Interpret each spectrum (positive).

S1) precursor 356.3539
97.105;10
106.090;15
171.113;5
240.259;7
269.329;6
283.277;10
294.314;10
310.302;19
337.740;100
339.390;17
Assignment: Composition C22H46NO2+; not identified further. Much of the strong signal is not assigned to this ion. RT = 11.7 min

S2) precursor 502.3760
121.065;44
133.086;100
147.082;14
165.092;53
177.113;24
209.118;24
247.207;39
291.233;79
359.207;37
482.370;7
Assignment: Tentatively CCCCCCCCCc1ccc(OCCOCCOCCOCCOCCOCCO)cc1 or a related isomer (C27H48O7, [M+NH4]+). RT = 11.5 min.
Structure candidates for C27H48O7 [M+NH4]+, most likely first: CCCCCCCCCc1ccc(OCCOCCOCCOCCOCCOCCO)cc1 (0.37) | CCCCCCC(C)(C)c1ccc(OCCOCCOCCOCCOCCOCCO)cc1 (0.29) | CCC(C)CCC(CC)c1ccc(OCCOCCOCCOCCOCCOCCO)cc1 (0.04) | something else (0.30)

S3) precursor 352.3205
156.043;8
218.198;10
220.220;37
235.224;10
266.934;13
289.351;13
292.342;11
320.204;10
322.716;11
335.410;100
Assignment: Best ion formula, uncertain: C20H43NNaO2+. Another ion of the same compound would help confirm this. Much of the strong signal is not assigned to this ion. RT = 10.7 min

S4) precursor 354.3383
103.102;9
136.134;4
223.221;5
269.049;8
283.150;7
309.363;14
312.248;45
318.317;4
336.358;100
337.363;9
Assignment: Best ion formula, uncertain: C22H44NO2+. This scan alone may not settle the call. Much of the strong signal is not assigned to this ion. RT = 11.7 min

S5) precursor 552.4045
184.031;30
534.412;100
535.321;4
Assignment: Best ion formula, uncertain: C28H59NO7P+. Much of the strong signal is not assigned to this ion. RT = 11.3 min

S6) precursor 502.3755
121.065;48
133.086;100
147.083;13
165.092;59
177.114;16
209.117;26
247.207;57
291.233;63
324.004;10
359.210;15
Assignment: Tentatively CCCCCCCCCc1ccc(OCCOCCOCCOCCOCCOCCO)cc1 or a related isomer (C27H48O7, [M+NH4]+). RT = 11.1 min.
Structure candidates for C27H48O7 [M+NH4]+, most likely first: CCCCCCCCCc1ccc(OCCOCCOCCOCCOCCOCCO)cc1 (0.37) | CCCCCCC(C)(C)c1ccc(OCCOCCOCCOCCOCCOCCO)cc1 (0.29) | CCC(C)CCC(CC)c1ccc(OCCOCCOCCOCCOCCOCCO)cc1 (0.04) | something else (0.30)

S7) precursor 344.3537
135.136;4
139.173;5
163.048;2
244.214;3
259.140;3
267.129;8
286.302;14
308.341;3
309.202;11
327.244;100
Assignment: Best ion formula, uncertain: C21H46NO2+. Much of the strong signal is not assigned to this ion. RT = 11.8 min

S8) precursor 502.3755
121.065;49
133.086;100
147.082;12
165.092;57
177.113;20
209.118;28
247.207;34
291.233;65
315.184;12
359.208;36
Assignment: Main product ions: 165.092 C10H13O2+, 121.065 C8H9O+. Tentatively CCCCCCCCCc1ccc(OCCOCCOCCOCCOCCOCCO)cc1 or a related isomer (C27H48O7, [M+NH4]+). RT = 10.8 min.
Structure candidates for C27H48O7 [M+NH4]+, most likely first: CCCCCCCCCc1ccc(OCCOCCOCCOCCOCCOCCO)cc1 (0.37) | CCCCCCC(C)(C)c1ccc(OCCOCCOCCOCCOCCOCCO)cc1 (0.29) | CCC(C)CCC(CC)c1ccc(OCCOCCOCCOCCOCCOCCO)cc1 (0.04) | something else (0.30)

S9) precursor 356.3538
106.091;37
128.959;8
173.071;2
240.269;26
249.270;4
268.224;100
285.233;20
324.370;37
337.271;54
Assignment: Best ion formula, uncertain: C22H46NO2+. Much of the strong signal is not assigned to this ion. RT = 11.3 min

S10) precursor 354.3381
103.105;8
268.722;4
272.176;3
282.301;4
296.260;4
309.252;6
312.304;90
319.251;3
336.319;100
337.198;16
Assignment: Best ion formula, uncertain: C22H44NO2+. This scan alone may not settle the call. Much of the strong signal is not assigned to this ion. RT = 11.0 min

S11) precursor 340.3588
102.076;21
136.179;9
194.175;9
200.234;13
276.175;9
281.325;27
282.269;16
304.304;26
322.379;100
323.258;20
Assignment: Best ion formula, uncertain: C22H46NO+. This scan alone may not settle the call. Much of the strong signal is not assigned to this ion. RT = 11.7 min

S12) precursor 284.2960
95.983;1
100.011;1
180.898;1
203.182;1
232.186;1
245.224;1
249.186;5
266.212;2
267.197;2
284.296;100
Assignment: Composition C18H38NO+; not identified further. RT = 11.2 min

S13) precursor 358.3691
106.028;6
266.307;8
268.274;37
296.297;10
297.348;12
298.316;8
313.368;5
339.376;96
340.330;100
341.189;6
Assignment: Best ion formula, uncertain: C22H48NO2+. RT = 11.3 min

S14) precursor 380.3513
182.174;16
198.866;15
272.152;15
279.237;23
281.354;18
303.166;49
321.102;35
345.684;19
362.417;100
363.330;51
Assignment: Best ion formula, uncertain: C22H47NNaO2+. Another ion of the same compound would help confirm this. Much of the strong signal is not assigned to this ion. RT = 11.6 min

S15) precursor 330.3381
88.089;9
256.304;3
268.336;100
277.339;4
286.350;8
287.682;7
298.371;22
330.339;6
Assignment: Best ion formula, uncertain: C20H44NO2+. RT = 10.6 min

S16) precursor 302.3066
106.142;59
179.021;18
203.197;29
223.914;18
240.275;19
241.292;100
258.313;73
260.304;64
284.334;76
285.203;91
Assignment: Composition C18H40NO2+; not identified further. Much of the strong signal is not assigned to this ion. RT = 10.9 min

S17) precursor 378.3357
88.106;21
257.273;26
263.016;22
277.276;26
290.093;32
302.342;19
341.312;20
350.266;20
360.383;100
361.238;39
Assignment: Composition C22H45NNaO2+; not identified further. Another ion of the same compound would help confirm this. Much of the strong signal is not assigned to this ion. RT = 11.2 min

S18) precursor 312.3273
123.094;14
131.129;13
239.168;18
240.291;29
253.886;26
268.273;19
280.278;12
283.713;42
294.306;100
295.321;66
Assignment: Best ion formula, uncertain: C20H42NO+. This scan alone may not settle the call. Much of the strong signal is not assigned to this ion. RT = 11.6 min

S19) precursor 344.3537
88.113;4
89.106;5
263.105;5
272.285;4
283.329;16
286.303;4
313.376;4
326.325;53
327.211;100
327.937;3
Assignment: Best ion formula, uncertain: C21H46NO2+. Much of the strong signal is not assigned to this ion. RT = 11.4 min

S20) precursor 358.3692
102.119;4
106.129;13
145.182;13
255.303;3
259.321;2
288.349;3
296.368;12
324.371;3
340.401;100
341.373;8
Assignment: Composition C22H48NO2+; not identified further. Much of the strong signal is not assigned to this ion. RT = 10.9 min

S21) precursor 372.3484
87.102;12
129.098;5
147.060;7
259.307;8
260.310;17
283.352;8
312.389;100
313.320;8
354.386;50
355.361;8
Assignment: Best ion formula, uncertain: C22H46NO3+. Much of the strong signal is not assigned to this ion. RT = 11.6 min

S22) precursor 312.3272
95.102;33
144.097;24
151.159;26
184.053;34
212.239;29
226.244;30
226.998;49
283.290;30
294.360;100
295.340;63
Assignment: Best ion formula, uncertain: C20H42NO+. This scan alone may not settle the call. Much of the strong signal is not assigned to this ion. RT = 11.1 min

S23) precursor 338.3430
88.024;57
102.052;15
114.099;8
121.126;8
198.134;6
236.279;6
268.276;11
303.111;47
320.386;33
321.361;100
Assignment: Best ion formula, uncertain: C22H44NO+. This scan alone may not settle the call. Much of the strong signal is not assigned to this ion. RT = 10.7 min

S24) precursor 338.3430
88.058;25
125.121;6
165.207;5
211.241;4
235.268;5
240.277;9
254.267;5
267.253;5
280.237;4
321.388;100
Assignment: Best ion formula, uncertain: C22H44NO+. This scan alone may not settle the call. Much of the strong signal is not assigned to this ion. RT = 11.1 min

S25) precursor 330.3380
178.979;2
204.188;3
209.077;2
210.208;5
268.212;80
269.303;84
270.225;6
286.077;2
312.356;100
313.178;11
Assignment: Best ion formula, uncertain: C20H44NO2+. This scan alone may not settle the call. Much of the strong signal is not assigned to this ion. RT = 11.3 min

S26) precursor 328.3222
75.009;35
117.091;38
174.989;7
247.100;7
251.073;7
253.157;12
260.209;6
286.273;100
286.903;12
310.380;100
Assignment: Best ion formula, uncertain: C20H42NO2+. Much of the strong signal is not assigned to this ion. RT = 10.9 min

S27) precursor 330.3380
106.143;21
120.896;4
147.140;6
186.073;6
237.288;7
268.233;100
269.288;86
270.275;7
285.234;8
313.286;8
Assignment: Best ion formula, uncertain: C20H44NO2+. Much of the strong signal is not assigned to this ion. RT = 11.7 min

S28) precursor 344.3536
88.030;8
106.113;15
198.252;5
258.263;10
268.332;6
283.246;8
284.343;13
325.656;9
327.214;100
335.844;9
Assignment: Best ion formula, uncertain: C21H46NO2+. Much of the strong signal is not assigned to this ion. RT = 10.9 min

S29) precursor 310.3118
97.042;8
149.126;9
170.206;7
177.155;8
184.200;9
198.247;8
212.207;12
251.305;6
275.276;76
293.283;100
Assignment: Best ion formula, uncertain: C20H40NO+. This scan alone may not settle the call. RT = 11.4 min

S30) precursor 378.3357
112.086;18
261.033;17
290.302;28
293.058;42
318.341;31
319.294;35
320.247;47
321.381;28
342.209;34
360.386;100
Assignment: Composition C22H45NNaO2+; not identified further. Another ion of the same compound would help confirm this. Much of the strong signal is not assigned to this ion. RT = 10.9 min

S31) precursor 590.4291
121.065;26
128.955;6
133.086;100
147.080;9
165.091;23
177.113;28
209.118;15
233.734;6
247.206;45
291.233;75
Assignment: Tentatively CCCCCCCCCc1ccc(OCCOCCOCCOCCOCCOCCOCCOCCO)cc1 or a related isomer (C31H56O9, [M+NH4]+). RT = 11.5 min.
Structure candidates for C31H56O9 [M+NH4]+, most likely first: CCCCCCCCCc1ccc(OCCOCCOCCOCCOCCOCCOCCOCCO)cc1 (0.33) | CCC(C)CCC(CC)c1ccc(OCCOCCOCCOCCOCCOCCOCCOCCO)cc1 (0.04) | CCCCCCC(C)(C)c1ccc(OCCOCCOCCOCCOCCOCCOCCOCCO)cc1 (0.04) | CCCCC(CCCC)c1ccc(OCCOCCOCCOCCOCCOCCOCCOCCO)cc1 (0.03) | something else (0.56)

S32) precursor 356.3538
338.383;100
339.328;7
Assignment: Composition C22H46NO2+; not identified further. Much of the strong signal is not assigned to this ion. RT = 10.6 min

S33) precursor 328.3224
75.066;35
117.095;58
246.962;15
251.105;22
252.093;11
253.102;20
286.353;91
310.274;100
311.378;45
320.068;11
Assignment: Best ion formula, uncertain: C20H42NO2+. Much of the strong signal is not assigned to this ion. RT = 11.4 min

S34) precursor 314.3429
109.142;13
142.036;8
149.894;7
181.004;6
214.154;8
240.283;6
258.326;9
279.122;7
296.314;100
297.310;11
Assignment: Best ion formula, uncertain: C20H44NO+. This scan alone may not settle the call. Much of the strong signal is not assigned to this ion. RT = 11.5 min

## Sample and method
Organism: Homo sapiens
Mass spectrometer: LTQ Orbitrap Velos
Study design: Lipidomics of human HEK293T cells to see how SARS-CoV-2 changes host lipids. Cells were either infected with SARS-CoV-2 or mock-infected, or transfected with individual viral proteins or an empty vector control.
Time: 48 h
Material: cells
Strain: HEK293T
Data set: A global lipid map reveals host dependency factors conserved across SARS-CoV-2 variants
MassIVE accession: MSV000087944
